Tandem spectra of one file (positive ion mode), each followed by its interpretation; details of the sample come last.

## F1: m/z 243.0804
70.0655:7[C4H8N+] 71.0497:4[C4H7O+] 72.0811:4[C4H10N+] 84.0443:4[C4H6NO+] 84.0809:21[C5H10N+] 85.0398:5[C3H5N2O+] 86.0966:5[C5H12N+] 87.0440:6[C4H7O2+] 95.0855:5[C7H11+] 97.0397:10[C4H5N2O+] 102.0552:8[C4H8NO2+] 121.0654:4[C8H9O+] 127.0505:4[C5H7N2O2+] 135.0801:6[C9H11O+] 136.0758:3[C8H10NO+] 138.0914:6[C8H12NO+] 150.0912:5[C9H12NO+ loss of CH3NO2S] 153.1023:27[C8H13N2O+ loss of C2H2O2S] 179.1180:6[C10H15N2O+ loss of O2S] 180.0654:4[C9H10NO3+ loss of CH5NS] 197.1286:18 200.0746:5[C9H14NO2S+ loss of HNCO] 208.0985:4 211.1082:4[C10H15N2O3+ loss of S] 215.0846:20[C9H15N2O2S+ loss of CO] 224.0903:4 225.1240:6 243.0802:100[C10H15N2O3S+ precursor]
Best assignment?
C10H15N2O3S+; most likely C10H14N2O3S as [M+H]+. No structure assigned. A better scan would help confirm this. RT 28 s.
Candidates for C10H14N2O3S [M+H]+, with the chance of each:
alpha-Dehydrobiotin, O=C(O)C=CCCC1SCC2NC(=O)NC21: 18%
other: 82%

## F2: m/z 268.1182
70.0655:7[C4H8N+] 84.0808:11[C5H10N+] 86.0601:3 87.0442:16[C4H7O2+] 88.0394:3 98.0601:45[C5H8NO+] 104.0705:3 116.0707:100[C5H10NO2+] 117.0737:3 120.0808:5[C8H10N+] 128.0708:3 134.0963:3 136.0620:36 137.0456:3 138.0914:3 150.0553:40[C8H8NO2+] 150.0774:12 151.0587:8 151.0818:10 152.0567:18 152.0704:5[C8H10NO2+] 153.0408:11 165.1030:4 168.0654:7[C8H10NO3+] 172.9519:3 178.0863:3 182.0809:4 268.1172:16[C13H18NO5+ precursor]
What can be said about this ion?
Ion formula probably C13H18NO5+. This ion alone may not settle the call. RT 29 s.

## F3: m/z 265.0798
84.0810:6[C5H10N+] 86.0966:10[C5H12N+] 87.0315:2 88.0394:3 99.0441:5[C5H7O2+] 117.0548:10[C5H9O3+] 130.0867:3 131.0579:5[C6H8N2Na+] 136.0623:2 136.0752:2 139.0361:3 149.0324:25[C5H6N2NaO2+] 150.0776:100 166.0713:2 179.0814:2 182.1175:4 200.1282:28 201.1315:6 210.1117:2 218.1178:6 218.1387:8 219.1143:4 228.1242:10 229.1265:4 246.1338:19 247.1085:6 247.1375:5 265.0799:31[C10H14N2NaO5+ precursor]
Best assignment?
Likely Thymidine, Cc1cn(C2CC(O)C(CO)O2)c(=O)[nH]c1=O (C10H14N2O5, [M+Na]+). Class: Pyrimidine nucleosides. RT 29 s.
Candidates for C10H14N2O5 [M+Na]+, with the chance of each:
Thymidine, Cc1cn(C2CC(O)C(CO)O2)c(=O)[nH]c1=O: 75%
other: 25%

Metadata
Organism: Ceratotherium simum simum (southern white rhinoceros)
MS platform: Q Exactive
Method: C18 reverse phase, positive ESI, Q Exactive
Health: healthy
Latitude and longitude as deposited: 32.88 N, 117.23 W
Setting: zoo
Sex: female
Material: feces
Extract: methanol-water (1:1)
Title: SD Zoo - Rhino fecal samples 2019
Keywords: Rhino, fecal
